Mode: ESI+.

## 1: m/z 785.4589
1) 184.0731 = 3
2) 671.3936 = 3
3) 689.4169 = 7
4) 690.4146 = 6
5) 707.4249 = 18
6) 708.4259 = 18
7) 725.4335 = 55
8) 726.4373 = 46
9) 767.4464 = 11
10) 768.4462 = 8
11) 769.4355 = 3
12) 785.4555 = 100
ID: Losses from the precursor: H2O to 767.4464, C2H4O2 to 725.4335. tR 460 s.

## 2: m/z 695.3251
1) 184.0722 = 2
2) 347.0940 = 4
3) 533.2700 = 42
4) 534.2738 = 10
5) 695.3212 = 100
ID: Ion formula probably C33H52NaO14+. tR 491 s.
Peaks:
- 695.3212 C33H52NaO14+ (precursor)
- 533.2700 C27H42NaO9+ loss of C6H10O5
- 347.0940 C12H20NaO10+

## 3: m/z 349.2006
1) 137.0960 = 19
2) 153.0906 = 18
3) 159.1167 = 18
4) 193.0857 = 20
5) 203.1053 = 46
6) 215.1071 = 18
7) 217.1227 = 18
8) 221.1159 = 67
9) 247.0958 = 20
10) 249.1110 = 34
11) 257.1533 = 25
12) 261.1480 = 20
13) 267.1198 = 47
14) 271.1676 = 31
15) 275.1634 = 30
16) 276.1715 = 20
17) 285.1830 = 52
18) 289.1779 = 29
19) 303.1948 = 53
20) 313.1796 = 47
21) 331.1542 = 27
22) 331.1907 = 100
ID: Likely formula C20H28O5 ([M+H]+, ion C20H29O5+). Confidence 0.84. tR 463 s.
Peaks:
- 313.1796 C20H25O3+ loss of 2 H2O
- 303.1948 C19H27O3+ loss of CH2O2
- 289.1779 C18H25O3+ loss of C2H4O2
- 285.1830 C19H25O2+ loss of CH2O2 + H2O
- 276.1715 C17H24O3+•
- 275.1634 C17H23O3+ loss of C3H6O2
- 271.1676 C18H23O2+ loss of C2H6O3
- 261.1480 C16H21O3+ loss of C4H8O2
- 257.1533 C17H21O2+ loss of C3H8O3
- 249.1110 C14H17O4+ loss of C6H12O
- 247.0958 C14H15O4+ loss of C6H14O
- 221.1159 C13H17O3+ loss of C7H12O2
- 203.1053 C13H15O2+ loss of C7H14O3
- 193.0857 C11H13O3+ loss of C9H16O2
- 159.1167 C12H15+ loss of C8H14O5
- 153.0906 C9H13O2+ loss of C11H16O3
- 137.0960 C9H13O+

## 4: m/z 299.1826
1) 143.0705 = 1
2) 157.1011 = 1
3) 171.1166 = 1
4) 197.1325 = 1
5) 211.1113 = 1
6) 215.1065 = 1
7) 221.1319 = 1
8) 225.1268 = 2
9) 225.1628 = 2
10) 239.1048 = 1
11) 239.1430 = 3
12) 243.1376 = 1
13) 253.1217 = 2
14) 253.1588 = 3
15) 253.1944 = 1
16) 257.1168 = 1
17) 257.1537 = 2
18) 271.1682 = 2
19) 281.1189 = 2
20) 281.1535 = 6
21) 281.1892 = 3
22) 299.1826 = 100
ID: Reads as calcium adduct ion (CaC14H31N2S+). Confidence 0.62. tR 460 s.

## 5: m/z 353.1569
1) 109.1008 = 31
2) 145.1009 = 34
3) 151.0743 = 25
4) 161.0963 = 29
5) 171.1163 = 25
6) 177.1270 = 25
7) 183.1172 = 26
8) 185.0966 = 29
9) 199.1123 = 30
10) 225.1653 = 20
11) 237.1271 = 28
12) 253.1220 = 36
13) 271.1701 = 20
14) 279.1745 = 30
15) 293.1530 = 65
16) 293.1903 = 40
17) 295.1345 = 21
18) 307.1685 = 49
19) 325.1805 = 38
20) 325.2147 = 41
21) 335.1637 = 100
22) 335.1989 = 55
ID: Small ions: 171.1163 C13H15+, 145.1009 C11H13+, 109.1008 C8H13+. tR 458 s.

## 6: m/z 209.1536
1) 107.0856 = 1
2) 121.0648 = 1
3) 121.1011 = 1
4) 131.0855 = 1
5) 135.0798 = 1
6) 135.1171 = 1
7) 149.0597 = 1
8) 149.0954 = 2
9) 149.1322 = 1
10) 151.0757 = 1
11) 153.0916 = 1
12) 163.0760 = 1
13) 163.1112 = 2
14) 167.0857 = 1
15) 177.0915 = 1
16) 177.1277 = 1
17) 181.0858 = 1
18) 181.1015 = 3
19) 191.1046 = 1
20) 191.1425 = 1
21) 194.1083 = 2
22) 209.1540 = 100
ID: Likely formula C13H20O2 ([M+H]+, ion C13H21O2+). tR 480 s.

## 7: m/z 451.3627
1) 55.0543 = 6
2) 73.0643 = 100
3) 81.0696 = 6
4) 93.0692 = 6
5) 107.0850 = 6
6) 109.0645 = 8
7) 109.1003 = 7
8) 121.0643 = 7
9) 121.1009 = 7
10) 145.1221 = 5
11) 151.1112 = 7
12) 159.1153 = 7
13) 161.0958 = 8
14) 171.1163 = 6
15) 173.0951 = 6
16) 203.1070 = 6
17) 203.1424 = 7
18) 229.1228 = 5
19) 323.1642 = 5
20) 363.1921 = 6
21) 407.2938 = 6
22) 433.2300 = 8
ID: Ion formula C24H51O7+; adduct and structure open. A better scan would help confirm this. Confidence 0.96. tR 447 s.
Peaks:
- 203.1424 C14H19O+
- 173.0951 C12H13O+
- 171.1163 C13H15+
- 161.0958 C11H13O+
- 159.1153 C12H15+
- 151.1112 C10H15O+
- 145.1221 C8H17O2+
- 121.1009 C9H13+
- 121.0643 C8H9O+
- 109.1003 C8H13+
- 109.0645 C7H9O+
- 107.0850 C8H11+
- 93.0692 C7H9+
- 81.0696 C6H9+
- 73.0643 C4H9O+
- 55.0543 C4H7+

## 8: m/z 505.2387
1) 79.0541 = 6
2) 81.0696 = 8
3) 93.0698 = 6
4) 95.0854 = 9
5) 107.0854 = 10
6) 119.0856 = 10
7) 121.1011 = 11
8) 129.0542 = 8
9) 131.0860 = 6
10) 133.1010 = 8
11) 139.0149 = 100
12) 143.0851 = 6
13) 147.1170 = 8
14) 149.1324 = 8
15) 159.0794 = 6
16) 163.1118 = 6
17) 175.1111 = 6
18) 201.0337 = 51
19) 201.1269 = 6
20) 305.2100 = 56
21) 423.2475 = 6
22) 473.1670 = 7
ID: Small ions: 149.1324 C11H17+, 143.0851 C11H11+, 133.1010 C10H13+, 129.0542 C6H9O3+, 121.1011 C9H13+, 119.0856 C9H11+, 107.0854 C8H11+, 95.0854 C7H11+, 93.0698 C7H9+, 81.0696 C6H9+, 79.0541 C6H7+. tR 456 s.

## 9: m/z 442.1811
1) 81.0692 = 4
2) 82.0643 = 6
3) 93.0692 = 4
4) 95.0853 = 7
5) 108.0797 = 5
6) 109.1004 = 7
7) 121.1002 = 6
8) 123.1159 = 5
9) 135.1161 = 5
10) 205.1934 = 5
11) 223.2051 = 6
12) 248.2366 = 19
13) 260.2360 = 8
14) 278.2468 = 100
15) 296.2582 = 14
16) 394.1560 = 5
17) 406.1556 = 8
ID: Formula candidates: C21H33NO5PS+ (score 0.13, explains 85%). Small ions: 121.1002 C9H13+, 109.1004 C8H13+, 108.0797 C7H10N+, 95.0853 C7H11+, 82.0643 C5H8N+. tR 461 s.

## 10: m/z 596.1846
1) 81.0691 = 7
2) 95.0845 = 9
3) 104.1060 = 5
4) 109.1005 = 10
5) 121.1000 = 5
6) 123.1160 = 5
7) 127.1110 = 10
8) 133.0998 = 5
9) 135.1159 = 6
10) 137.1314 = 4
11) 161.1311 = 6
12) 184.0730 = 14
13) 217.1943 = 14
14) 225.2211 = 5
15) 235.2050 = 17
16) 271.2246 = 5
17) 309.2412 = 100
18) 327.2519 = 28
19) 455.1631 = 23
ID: Losses from the precursor: C2H8NO4P to 455.1631. Small ions: 161.1311 C12H17+, 135.1159 C10H15+, 127.1110 C8H15O+, 123.1160 C9H15+, 121.1000 C9H13+, 109.1005 C8H13+, 104.1060 C5H14NO+, 95.0845 C7H11+, 81.0691 C6H9+. tR 478 s.

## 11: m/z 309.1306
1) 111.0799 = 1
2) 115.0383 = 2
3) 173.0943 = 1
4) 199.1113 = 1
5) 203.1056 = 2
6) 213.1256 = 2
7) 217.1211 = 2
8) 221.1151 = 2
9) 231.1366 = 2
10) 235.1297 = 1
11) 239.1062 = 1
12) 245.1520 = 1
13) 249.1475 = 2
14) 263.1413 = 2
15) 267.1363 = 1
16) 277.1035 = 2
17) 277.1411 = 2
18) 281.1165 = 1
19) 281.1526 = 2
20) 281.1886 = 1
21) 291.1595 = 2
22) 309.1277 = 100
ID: Ion formula probably C14H22NaO6+. This ion alone may not settle the call. tR 457 s.

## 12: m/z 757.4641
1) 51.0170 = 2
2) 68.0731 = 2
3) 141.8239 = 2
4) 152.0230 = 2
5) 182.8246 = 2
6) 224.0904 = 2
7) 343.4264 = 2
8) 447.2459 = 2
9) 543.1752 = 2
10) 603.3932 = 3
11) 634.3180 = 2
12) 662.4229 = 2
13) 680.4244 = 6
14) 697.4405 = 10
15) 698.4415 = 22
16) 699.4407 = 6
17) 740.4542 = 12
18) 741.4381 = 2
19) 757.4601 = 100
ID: Ion formula probably C42H65N2O10+. A better scan would help confirm this. Confidence 0.85. tR 481 s.
Peaks:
- 757.4601 C42H65N2O10+ (precursor)
- 741.4381 C42H63NO10+•
- 740.4542 C42H64N2O9+•
- 699.4407 C41H63O9+ loss of CH2N2O
- 697.4405 C40H61N2O8+ loss of C2H4O2
- 680.4244 C41H60O8+•
- 662.4229 C37H60NO9+ loss of C5H5NO
- 603.3932 C31H57NO10+•
- 447.2459 C24H35N2O6+
- 224.0904 C11H14NO4+

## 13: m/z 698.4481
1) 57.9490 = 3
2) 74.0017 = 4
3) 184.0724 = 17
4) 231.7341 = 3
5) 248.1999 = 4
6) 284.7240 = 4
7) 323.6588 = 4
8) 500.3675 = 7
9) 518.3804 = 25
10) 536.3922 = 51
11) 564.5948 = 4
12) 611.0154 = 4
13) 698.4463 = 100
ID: Losses from the precursor: C6H10O5 to 536.3922, C6H12O6 to 518.3804. tR 487 s.

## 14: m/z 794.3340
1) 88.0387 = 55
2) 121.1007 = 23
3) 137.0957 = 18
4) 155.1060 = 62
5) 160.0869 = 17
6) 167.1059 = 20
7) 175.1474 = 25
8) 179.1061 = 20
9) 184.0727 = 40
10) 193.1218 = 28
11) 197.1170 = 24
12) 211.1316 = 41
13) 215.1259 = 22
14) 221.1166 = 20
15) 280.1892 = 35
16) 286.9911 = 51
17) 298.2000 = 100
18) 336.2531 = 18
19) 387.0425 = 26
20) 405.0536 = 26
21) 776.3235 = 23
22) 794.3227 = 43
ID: Small ions: 155.1060 C9H15O2+, 137.0957 C9H13O+, 121.1007 C9H13+, 88.0387 C3H6NO2+. tR 485 s.

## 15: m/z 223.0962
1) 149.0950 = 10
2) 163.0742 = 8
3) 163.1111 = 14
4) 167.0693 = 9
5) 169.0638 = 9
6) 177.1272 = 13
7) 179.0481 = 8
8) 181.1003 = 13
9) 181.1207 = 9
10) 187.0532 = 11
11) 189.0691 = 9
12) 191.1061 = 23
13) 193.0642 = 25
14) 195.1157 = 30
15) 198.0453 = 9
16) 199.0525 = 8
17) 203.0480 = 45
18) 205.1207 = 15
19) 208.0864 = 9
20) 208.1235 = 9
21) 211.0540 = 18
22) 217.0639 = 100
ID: Ion formula C12H15O4+; adduct and structure open. A better scan would help confirm this. tR 466 s.

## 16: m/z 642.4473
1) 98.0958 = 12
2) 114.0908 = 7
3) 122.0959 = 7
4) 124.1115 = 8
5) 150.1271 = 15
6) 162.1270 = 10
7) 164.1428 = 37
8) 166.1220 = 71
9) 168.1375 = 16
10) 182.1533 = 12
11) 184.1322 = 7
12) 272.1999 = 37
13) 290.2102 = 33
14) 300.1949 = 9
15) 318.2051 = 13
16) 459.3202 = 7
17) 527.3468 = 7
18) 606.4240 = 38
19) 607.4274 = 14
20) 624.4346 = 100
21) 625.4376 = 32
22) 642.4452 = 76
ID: Likely formula C37H59N3O6 ([M+H]+, ion C37H60N3O6+). Confidence 0.70. tR 453 s.
Peaks:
- 642.4452 C37H60N3O6+ (precursor)
- 624.4346 C37H58N3O5+ loss of H2O
- 606.4240 C37H56N3O4+ loss of 2 H2O
- 527.3468 C31H47N2O5+ loss of C6H13NO
- 459.3202 C27H43N2O4+ loss of C10H17NO2
- 318.2051 C19H28NO3+
- 300.1949 C19H26NO2+
- 290.2102 C18H28NO2+
- 272.1999 C18H26NO+
- 184.1322 C10H18NO2+
- 182.1533 C11H20NO+
- 168.1375 C10H18NO+
- 166.1220 C10H16NO+
- 164.1428 C11H18N+
- 162.1270 C11H16N+
- 150.1271 C10H16N+
- 124.1115 C8H14N+
- 122.0959 C8H12N+
- 114.0908 C6H12NO+
- 98.0958 C6H12N+

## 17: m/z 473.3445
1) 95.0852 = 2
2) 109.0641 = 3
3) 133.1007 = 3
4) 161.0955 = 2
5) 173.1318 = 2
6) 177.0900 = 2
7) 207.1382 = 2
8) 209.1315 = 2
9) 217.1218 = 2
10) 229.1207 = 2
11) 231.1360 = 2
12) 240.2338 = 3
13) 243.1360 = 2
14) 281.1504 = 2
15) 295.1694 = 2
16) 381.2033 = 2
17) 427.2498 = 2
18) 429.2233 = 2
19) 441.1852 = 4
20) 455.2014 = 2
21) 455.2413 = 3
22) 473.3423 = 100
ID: Ion formula probably C24H50NaO7+. This ion alone may not settle the call. tR 447 s.

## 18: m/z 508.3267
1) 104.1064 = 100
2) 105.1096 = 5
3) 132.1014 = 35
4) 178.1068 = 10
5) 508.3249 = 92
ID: Likely CCC=CCC=CCC=CCC=CCC=CCC(=O)OCC(O)COC(OCC[N+](C)(C)C)C(=O)[O-] or a close isomer (C28H45NO7, [M+H]+). Confidence 0.71. tR 490 s.
Ranked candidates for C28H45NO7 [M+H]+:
- CCC=CCC=CCC=CCC=CCC=CCC(=O)OCC(O)COC(OCC[N+](C)(C)C)C(=O)[O-] (71%)
- something else (29%)
Peaks:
- 508.3249 C28H46NO7+ (precursor)
- 178.1068 C7H16NO4+
- 132.1014 C6H14NO2+
- 104.1064 C5H14NO+

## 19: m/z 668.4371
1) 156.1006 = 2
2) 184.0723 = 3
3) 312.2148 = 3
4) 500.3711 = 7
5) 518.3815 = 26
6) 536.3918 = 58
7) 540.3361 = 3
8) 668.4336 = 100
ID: Ion formula probably C36H62NO10+. A better scan would help confirm this. Confidence 0.54. tR 468 s.
Peaks:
- 668.4336 C36H62NO10+ (precursor)
- 536.3918 C31H54NO6+ loss of C5H8O4
- 518.3815 C31H52NO5+ loss of C5H10O5
- 500.3711 C31H50NO4+ loss of C5H12O6
- 312.2148 C17H30NO4+
- 156.1006 C8H14NO2+

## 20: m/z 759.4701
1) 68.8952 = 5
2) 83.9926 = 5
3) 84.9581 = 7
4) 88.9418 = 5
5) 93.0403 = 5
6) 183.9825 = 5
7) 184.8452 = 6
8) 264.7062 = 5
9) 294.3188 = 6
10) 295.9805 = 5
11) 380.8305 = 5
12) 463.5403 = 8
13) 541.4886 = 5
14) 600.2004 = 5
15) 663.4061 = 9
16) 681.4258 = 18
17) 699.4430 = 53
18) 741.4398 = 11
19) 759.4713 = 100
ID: Ion formula probably C42H65N2O10+. The selected precursor is its M+2 isotope peak. Confidence 0.76. tR 482 s.

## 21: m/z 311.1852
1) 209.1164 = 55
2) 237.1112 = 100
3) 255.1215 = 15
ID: Likely formula C17H26O5 ([M+H]+, ion C17H27O5+). Confidence 0.82. tR 485 s.
Peaks:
- 255.1215 C13H19O5+ loss of C4H8
- 237.1112 C13H17O4+ loss of C4H10O
- 209.1164 C12H17O3+ loss of C5H10O2

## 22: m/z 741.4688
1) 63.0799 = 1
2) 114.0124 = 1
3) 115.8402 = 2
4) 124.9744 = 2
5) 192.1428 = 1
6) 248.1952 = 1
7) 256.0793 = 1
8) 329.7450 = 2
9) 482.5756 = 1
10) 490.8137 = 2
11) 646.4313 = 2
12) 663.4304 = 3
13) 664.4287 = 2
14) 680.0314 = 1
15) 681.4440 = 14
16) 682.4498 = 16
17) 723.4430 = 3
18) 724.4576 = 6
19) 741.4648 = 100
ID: Ion formula probably C45H66NaO7+. A better scan would help confirm this. tR 467 s.

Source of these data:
Source given for the study: environmental samples
Instrument: LTQ Orbitrap Elite
Study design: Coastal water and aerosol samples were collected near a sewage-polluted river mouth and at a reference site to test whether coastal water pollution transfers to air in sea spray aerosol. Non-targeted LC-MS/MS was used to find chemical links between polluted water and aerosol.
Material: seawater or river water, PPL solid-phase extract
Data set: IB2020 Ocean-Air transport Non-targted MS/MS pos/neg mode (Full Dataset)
